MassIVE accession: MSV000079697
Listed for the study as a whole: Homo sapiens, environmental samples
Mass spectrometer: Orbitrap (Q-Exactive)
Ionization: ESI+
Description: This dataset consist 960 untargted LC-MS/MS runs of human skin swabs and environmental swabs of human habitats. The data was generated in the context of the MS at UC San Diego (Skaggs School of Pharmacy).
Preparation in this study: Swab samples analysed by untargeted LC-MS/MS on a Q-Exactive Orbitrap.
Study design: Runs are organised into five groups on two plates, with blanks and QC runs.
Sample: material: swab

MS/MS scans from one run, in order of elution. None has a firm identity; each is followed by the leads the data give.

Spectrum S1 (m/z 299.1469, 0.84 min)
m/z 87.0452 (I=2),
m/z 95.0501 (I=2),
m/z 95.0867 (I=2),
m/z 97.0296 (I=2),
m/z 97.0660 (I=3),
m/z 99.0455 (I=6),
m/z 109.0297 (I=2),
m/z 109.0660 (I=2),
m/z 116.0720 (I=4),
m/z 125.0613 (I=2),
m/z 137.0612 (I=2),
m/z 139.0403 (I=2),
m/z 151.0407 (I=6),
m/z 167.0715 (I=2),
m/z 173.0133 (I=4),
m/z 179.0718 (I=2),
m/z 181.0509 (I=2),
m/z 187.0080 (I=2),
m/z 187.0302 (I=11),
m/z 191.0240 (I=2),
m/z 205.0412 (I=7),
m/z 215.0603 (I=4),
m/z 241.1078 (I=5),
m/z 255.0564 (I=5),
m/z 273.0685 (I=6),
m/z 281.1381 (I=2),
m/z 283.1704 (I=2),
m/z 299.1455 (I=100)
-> Tentative composition C13H24NaO6+. A better scan would help confirm this.

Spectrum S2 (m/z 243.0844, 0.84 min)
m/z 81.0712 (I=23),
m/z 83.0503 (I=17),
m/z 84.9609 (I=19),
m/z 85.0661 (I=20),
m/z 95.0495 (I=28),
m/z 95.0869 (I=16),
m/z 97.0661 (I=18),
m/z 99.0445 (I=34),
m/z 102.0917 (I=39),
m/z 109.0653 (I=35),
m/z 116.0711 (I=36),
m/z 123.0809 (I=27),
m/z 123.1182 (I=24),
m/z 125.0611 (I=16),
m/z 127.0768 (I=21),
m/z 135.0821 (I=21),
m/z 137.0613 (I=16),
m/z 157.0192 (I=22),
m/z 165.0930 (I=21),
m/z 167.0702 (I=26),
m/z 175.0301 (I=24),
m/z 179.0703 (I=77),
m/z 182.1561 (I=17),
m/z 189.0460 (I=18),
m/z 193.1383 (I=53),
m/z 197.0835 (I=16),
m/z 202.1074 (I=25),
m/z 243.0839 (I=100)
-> Tentative composition C9H16NaO6+. This ion alone may not settle the call.

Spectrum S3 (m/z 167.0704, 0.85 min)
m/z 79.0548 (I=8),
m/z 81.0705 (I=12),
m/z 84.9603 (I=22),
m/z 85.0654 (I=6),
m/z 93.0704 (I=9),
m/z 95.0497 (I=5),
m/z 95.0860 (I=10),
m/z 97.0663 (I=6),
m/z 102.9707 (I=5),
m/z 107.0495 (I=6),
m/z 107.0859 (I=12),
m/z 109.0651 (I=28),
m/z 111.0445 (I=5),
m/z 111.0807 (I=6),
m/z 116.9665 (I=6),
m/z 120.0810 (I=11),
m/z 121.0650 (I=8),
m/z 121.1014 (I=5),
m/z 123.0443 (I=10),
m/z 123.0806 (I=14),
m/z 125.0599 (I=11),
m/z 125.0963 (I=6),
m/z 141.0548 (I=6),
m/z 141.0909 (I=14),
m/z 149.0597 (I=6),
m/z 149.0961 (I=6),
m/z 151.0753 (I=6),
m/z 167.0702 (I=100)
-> Precursor loses C2H2O to 125.0599, CH2O2 to 121.0650, C2H2O3 to 93.0704, C3H2O3 to 81.0705. Low-mass fragments fit 141.0548 C7H9O3+, 125.0599 C7H9O2+, 123.0443 C7H7O2+, 121.0650 C8H9O+, 111.0807 C7H11O+, 111.0445 C6H7O2+, 109.0651 C7H9O+, 107.0859 C8H11+, 107.0495 C7H7O+, 95.0860 C7H11+, 95.0497 C6H7O+, 93.0704 C7H9+, 85.0654 C5H9O+, 81.0705 C6H9+, 79.0548 C6H7+. Formula: undetermined. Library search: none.

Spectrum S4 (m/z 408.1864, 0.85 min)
m/z 167.0703 (I=100) C9H11O3+,
m/z 168.0737 (I=11),
m/z 193.0887 (I=5),
m/z 211.0965 (I=14) C11H15O4+,
m/z 229.1070 (I=10) C11H17O5+
-> [M+NH4]+ of C17H26O10; a weak lead is COc1cc(CC(O)CO)cc(OC)c1OC1OC(CO)C(O)C(O)C1O or something close to it.
Structure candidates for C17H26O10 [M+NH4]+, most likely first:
- 0.53 COc1cc(CC(O)CO)cc(OC)c1OC1OC(CO)C(O)C(O)C1O
- 0.10 Todatriol glucoside, COc1cc(CC(O)COC2OC(CO)C(O)C(O)C2O)cc(O)c1OC
- 0.06 COc1cc(CC(O)COC2OC(CO)C(O)C(O)C2O)cc(OC)c1O
- 0.31 something else

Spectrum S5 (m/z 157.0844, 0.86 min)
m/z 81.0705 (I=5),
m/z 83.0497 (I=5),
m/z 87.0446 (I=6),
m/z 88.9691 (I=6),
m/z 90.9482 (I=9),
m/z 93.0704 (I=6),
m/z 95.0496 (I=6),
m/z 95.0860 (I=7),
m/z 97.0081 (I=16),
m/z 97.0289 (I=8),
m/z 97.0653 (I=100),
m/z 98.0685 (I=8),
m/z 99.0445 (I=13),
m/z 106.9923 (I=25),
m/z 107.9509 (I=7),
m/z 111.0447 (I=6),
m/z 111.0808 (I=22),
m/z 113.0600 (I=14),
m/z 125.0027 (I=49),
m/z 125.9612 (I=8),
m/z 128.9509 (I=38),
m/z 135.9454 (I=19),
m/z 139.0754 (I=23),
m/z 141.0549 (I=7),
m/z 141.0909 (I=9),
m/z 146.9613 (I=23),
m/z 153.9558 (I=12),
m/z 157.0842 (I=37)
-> Low-mass fragments fit 141.0549 C7H9O3+, 113.0600 C6H9O2+, 111.0808 C7H11O+, 111.0447 C6H7O2+, 99.0445 C5H7O2+, 97.0653 C6H9O+, 97.0289 C5H5O2+, 95.0860 C7H11+, 95.0496 C6H7O+, 87.0446 C4H7O2+. Formula: undetermined. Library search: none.

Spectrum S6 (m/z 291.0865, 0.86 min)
m/z 95.0506 (I=6),
m/z 99.0455 (I=5),
m/z 109.0662 (I=4),
m/z 123.0443 (I=46) C7H7O2+,
m/z 124.0489 (I=5),
m/z 131.0828 (I=4),
m/z 139.0390 (I=100) C7H7O3+,
m/z 140.0442 (I=9),
m/z 147.0440 (I=17) C9H7O2+,
m/z 161.0617 (I=5),
m/z 165.0547 (I=16) C9H9O3+,
m/z 176.1196 (I=4),
m/z 179.0719 (I=3),
m/z 198.0901 (I=4),
m/z 205.9930 (I=7),
m/z 207.0654 (I=11) C11H11O4+ (C4H4O2 lost),
m/z 215.0598 (I=4),
m/z 249.9832 (I=5),
m/z 267.9938 (I=6),
m/z 291.0872 (I=11) C15H15O6+ precursor
-> Tentatively epicatechin, Oc1cc(O)c2c(c1)OC(c1ccc(O)c(O)c1)C(O)C2 (C15H14O6, [M+H]+). Likely class: Flavonoids.
Structure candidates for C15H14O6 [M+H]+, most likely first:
- 0.50 epicatechin, Oc1cc(O)c2c(c1)OC(c1ccc(O)c(O)c1)C(O)C2
- 0.03 Oc1cc(O)c(CC2OC2c2ccc(O)c(O)c2)c(O)c1
- 0.47 something else

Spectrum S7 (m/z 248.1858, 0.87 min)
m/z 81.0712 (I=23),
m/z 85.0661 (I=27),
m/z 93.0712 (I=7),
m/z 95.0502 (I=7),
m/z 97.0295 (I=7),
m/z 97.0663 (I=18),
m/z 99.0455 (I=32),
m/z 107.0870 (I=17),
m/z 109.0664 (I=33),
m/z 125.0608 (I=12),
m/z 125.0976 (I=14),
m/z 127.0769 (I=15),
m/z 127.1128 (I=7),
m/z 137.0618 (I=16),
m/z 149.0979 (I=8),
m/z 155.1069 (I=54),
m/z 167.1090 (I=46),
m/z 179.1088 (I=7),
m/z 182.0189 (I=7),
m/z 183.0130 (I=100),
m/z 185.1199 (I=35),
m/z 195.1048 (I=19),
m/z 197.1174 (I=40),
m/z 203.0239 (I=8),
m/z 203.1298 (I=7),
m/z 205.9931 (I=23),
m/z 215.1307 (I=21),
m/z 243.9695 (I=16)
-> Likely formula C12H22O4 ([M+NH4]+, ion C12H26NO4+). Much of the strong signal is not assigned to this ion.

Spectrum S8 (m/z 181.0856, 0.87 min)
m/z 81.0705 (I=7) C6H9+,
m/z 90.9482 (I=7),
m/z 91.0547 (I=6) C7H7+ (C3H6O3 lost),
m/z 93.0704 (I=18) C7H9+ (C3H4O3 lost),
m/z 95.0496 (I=44) C6H7O+ (C4H6O2 lost),
m/z 95.0859 (I=10) C7H11+ (C3H2O3 lost),
m/z 97.0652 (I=11) C6H9O+ (C4H4O2 lost),
m/z 99.0445 (I=50) C5H7O2+ (C5H6O lost),
m/z 107.0860 (I=12) C8H11+ (C2H2O3 lost),
m/z 109.0663 (I=16),
m/z 111.0444 (I=9) C6H7O2+ (C4H6O lost),
m/z 111.9687 (I=6),
m/z 113.9639 (I=100),
m/z 121.0650 (I=20) C8H9O+ (C2H4O2 lost),
m/z 123.0443 (I=36) C7H7O2+ (C3H6O lost),
m/z 123.0807 (I=16),
m/z 125.0598 (I=10) C7H9O2+ (C3H4O lost),
m/z 131.9743 (I=48),
m/z 135.0805 (I=46),
m/z 136.0771 (I=7),
m/z 137.0597 (I=11) C8H9O2+ (C2H4O lost),
m/z 137.0961 (I=9) C9H13O+ (CO2 lost),
m/z 139.0755 (I=20) C8H11O2+ (C2H2O lost),
m/z 141.9585 (I=23),
m/z 159.9691 (I=31),
m/z 163.0753 (I=41) C10H11O2+ (H2O lost),
m/z 165.0910 (I=11),
m/z 181.0878 (I=42) C10H13O3+ precursor
-> Tentative composition C10H13O3+.

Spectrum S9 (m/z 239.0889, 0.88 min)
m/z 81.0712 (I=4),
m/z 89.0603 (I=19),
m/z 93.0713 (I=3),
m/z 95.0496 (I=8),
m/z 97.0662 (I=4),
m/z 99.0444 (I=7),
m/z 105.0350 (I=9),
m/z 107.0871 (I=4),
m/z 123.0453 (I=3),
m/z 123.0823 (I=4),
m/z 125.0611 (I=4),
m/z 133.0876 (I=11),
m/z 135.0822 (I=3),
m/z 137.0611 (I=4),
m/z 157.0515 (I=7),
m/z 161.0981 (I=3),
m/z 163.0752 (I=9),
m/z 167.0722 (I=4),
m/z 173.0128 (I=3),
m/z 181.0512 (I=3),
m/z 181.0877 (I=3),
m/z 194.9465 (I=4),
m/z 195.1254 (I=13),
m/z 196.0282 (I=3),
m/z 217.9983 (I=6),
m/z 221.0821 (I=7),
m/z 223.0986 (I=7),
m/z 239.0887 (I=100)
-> Tentative composition C10H16NaO5+. A better scan would help confirm this.

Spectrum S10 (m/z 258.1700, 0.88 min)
m/z 81.0706 (I=7) C6H9+,
m/z 84.0813 (I=22) C5H10N+,
m/z 86.0976 (I=3),
m/z 93.0711 (I=2),
m/z 95.0506 (I=5),
m/z 95.0867 (I=2),
m/z 97.0294 (I=2) C5H5O2+,
m/z 97.0662 (I=4),
m/z 99.0455 (I=5),
m/z 101.0612 (I=4),
m/z 109.0665 (I=4),
m/z 111.0817 (I=2),
m/z 113.0612 (I=2),
m/z 123.0820 (I=2),
m/z 123.1170 (I=24) C9H15+,
m/z 124.1212 (I=2),
m/z 125.0972 (I=2),
m/z 129.0558 (I=2),
m/z 130.0864 (I=16) C6H12NO2+,
m/z 135.0814 (I=3),
m/z 140.1450 (I=5),
m/z 143.1082 (I=2),
m/z 153.0922 (I=2),
m/z 177.0937 (I=3),
m/z 196.1724 (I=5),
m/z 203.0256 (I=4),
m/z 221.0368 (I=2),
m/z 258.1696 (I=100) C13H24NO4+ precursor
-> Tentative composition C13H24NO4+. A better scan would help confirm this.

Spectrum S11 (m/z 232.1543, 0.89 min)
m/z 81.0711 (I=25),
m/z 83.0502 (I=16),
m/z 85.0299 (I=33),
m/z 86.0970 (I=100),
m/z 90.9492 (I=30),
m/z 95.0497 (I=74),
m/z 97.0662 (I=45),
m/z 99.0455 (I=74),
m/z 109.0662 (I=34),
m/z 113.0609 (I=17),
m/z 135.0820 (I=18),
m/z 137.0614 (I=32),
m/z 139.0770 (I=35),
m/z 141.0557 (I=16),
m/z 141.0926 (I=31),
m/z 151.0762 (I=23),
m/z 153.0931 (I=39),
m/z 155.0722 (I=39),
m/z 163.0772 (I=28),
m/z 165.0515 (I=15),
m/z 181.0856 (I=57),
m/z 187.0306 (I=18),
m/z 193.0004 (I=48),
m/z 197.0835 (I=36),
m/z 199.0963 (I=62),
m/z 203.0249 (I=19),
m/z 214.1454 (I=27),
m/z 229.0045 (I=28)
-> The ion is C11H22NO4+.

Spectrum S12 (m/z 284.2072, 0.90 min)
m/z 89.0603 (I=68) C4H9O2+,
m/z 99.0453 (I=4),
m/z 109.0659 (I=3),
m/z 133.0860 (I=59) C6H13O3+,
m/z 151.0982 (I=4),
m/z 152.0587 (I=8),
m/z 167.0719 (I=4),
m/z 177.1146 (I=10),
m/z 199.0663 (I=3),
m/z 203.0252 (I=8),
m/z 217.0781 (I=7),
m/z 227.0618 (I=3),
m/z 239.1266 (I=5),
m/z 239.1487 (I=100) C10H23O6+ (C2H7N lost),
m/z 240.1522 (I=17),
m/z 245.0725 (I=4),
m/z 253.0880 (I=4),
m/z 267.1235 (I=4)
-> Likely formula C12H26O6 ([M+NH4]+, ion C12H30NO6+). A better scan would help confirm this.

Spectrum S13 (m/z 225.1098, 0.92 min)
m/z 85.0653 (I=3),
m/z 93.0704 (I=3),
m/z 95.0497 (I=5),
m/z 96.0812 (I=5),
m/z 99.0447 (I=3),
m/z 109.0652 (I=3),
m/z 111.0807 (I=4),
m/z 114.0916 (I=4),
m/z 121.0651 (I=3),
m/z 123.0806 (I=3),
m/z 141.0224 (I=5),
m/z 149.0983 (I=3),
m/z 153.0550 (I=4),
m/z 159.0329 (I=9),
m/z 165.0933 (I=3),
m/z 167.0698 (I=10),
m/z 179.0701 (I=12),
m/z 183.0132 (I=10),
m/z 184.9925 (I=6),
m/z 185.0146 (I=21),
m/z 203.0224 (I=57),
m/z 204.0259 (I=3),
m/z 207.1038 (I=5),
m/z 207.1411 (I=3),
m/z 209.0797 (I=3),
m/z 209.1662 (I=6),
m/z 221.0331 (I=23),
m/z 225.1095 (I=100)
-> Likely formula C10H18O4 ([M+Na]+, ion C10H18NaO4+).

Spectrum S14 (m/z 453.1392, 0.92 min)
m/z 85.0297 (I=3),
m/z 123.0442 (I=45) C7H7O2+,
m/z 124.0476 (I=5),
m/z 139.0389 (I=100) C7H7O3+,
m/z 140.0423 (I=8),
m/z 147.0440 (I=11) C9H7O2+,
m/z 151.0389 (I=4) C8H7O3+,
m/z 165.0545 (I=21) C9H9O3+,
m/z 207.0682 (I=6),
m/z 273.0807 (I=4),
m/z 291.0859 (I=34) C15H15O6+,
m/z 292.0894 (I=7)
-> [M+H]+ of C21H24O11; a weak lead is Catechin 7-O-glucopyranoside, OCC1OC(Oc2cc(O)c3c(c2)OC(c2ccc(O)c(O)c2)C(O)C3)C(O)C(O)C1O or something close to it. Likely class: Flavonoids.
Structure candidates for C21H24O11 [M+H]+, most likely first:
- 0.50 Catechin 7-O-glucopyranoside, OCC1OC(Oc2cc(O)c3c(c2)OC(c2ccc(O)c(O)c2)C(O)C3)C(O)C(O)C1O
- 0.17 Catechin-5-O-glucoside, OCC1OC(Oc2cc(O)cc3c2CC(O)C(c2ccc(O)c(O)c2)O3)C(O)C(O)C1O
- 0.07 Catechin 4'-O-glucopyranoside, OCC1OC(Oc2ccc(C3Oc4cc(O)cc(O)c4CC3O)cc2O)C(O)C(O)C1O
- 0.05 Catechin 3'-glucoside, OCC1OC(Oc2cc(C3Oc4cc(O)cc(O)c4CC3O)ccc2O)C(O)C(O)C1O
- 0.21 something else

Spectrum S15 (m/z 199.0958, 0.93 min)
m/z 83.0498 (I=13) C5H7O+,
m/z 86.0605 (I=22),
m/z 93.0713 (I=29),
m/z 95.0496 (I=100) C6H7O+,
m/z 97.0289 (I=21) C5H5O2+,
m/z 97.0652 (I=22) C6H9O+,
m/z 99.0445 (I=55) C5H7O2+,
m/z 107.0858 (I=21) C8H11+ (C2H4O4 lost),
m/z 109.0651 (I=26) C7H9O+ (C3H6O3 lost),
m/z 111.0444 (I=15) C6H7O2+ (C4H8O2 lost),
m/z 111.0807 (I=22) C7H11O+ (C3H4O3 lost),
m/z 118.0465 (I=23),
m/z 121.0649 (I=21) C8H9O+ (C2H6O3 lost),
m/z 123.0442 (I=59) C7H7O2+ (C3H8O2 lost),
m/z 123.0806 (I=14),
m/z 125.0598 (I=14) C7H9O2+ (C3H6O2 lost),
m/z 135.0804 (I=35),
m/z 136.0773 (I=30),
m/z 139.0753 (I=60) C8H11O2+ (C2H4O2 lost),
m/z 140.0468 (I=91) C7H8O3+•,
m/z 141.0556 (I=15) C7H9O3+ (C3H6O lost),
m/z 153.0910 (I=25) C9H13O2+ (CH2O2 lost),
m/z 155.0702 (I=35) C8H11O3+ (C2H4O lost),
m/z 163.0752 (I=34) C10H11O2+ (2 H2O lost),
m/z 164.0728 (I=62),
m/z 171.0854 (I=48),
m/z 181.0884 (I=35),
m/z 199.0980 (I=26) C10H15O4+ precursor
-> Likely formula C10H14O4 ([M+H]+, ion C10H15O4+).

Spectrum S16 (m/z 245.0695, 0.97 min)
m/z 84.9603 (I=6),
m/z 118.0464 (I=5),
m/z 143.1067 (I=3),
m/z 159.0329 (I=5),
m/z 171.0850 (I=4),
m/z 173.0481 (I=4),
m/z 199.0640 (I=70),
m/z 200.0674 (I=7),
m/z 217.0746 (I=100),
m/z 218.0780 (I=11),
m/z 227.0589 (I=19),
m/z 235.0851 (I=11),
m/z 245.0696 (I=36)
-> Likely metal adduct ion.

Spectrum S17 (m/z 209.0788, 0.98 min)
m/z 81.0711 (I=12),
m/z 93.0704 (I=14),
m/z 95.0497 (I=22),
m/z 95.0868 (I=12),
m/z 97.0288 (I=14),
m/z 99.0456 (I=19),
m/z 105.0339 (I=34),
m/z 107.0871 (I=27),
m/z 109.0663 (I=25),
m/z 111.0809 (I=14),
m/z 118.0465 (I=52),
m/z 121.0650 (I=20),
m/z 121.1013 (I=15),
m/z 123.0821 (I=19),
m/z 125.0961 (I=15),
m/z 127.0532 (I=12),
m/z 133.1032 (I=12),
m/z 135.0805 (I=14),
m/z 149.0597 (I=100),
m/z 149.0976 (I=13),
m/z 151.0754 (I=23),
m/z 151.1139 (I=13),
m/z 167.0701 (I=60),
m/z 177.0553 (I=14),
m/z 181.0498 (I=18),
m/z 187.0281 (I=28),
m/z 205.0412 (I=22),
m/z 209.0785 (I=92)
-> Tentative composition C9H14NaO4+. A better scan would help confirm this.

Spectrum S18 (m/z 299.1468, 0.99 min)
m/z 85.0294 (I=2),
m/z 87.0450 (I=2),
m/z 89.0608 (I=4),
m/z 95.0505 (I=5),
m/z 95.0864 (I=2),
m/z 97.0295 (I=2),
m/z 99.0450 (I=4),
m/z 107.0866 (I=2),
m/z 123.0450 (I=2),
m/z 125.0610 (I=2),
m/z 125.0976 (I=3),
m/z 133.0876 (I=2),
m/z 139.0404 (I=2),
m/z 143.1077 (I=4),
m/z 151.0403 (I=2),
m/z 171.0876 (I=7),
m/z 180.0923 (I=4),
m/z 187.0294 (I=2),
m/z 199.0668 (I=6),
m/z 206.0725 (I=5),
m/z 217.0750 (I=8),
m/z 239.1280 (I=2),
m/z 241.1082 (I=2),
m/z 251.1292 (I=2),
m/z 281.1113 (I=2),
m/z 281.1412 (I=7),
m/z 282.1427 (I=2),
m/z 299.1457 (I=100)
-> Tentative composition C13H24NaO6+. A better scan would help confirm this.

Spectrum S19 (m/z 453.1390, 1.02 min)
m/z 123.0442 (I=45) C7H7O2+,
m/z 124.0489 (I=4),
m/z 139.0389 (I=100) C7H7O3+,
m/z 140.0423 (I=8),
m/z 147.0440 (I=14) C9H7O2+,
m/z 151.0388 (I=4),
m/z 165.0546 (I=21) C9H9O3+,
m/z 169.0497 (I=3),
m/z 207.0647 (I=6) C11H11O4+,
m/z 291.0858 (I=31) C15H15O6+,
m/z 292.0890 (I=5)
-> [M+H]+ of C21H24O11; a weak lead is Catechin 7-O-glucopyranoside, OCC1OC(Oc2cc(O)c3c(c2)OC(c2ccc(O)c(O)c2)C(O)C3)C(O)C(O)C1O or something close to it. Likely class: Flavonoids.
Structure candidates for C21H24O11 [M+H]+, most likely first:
- 0.50 Catechin 7-O-glucopyranoside, OCC1OC(Oc2cc(O)c3c(c2)OC(c2ccc(O)c(O)c2)C(O)C3)C(O)C(O)C1O
- 0.17 Catechin-5-O-glucoside, OCC1OC(Oc2cc(O)cc3c2CC(O)C(c2ccc(O)c(O)c2)O3)C(O)C(O)C1O
- 0.07 Catechin 4'-O-glucopyranoside, OCC1OC(Oc2ccc(C3Oc4cc(O)cc(O)c4CC3O)cc2O)C(O)C(O)C1O
- 0.05 Catechin 3'-glucoside, OCC1OC(Oc2cc(C3Oc4cc(O)cc(O)c4CC3O)ccc2O)C(O)C(O)C1O
- 0.21 something else
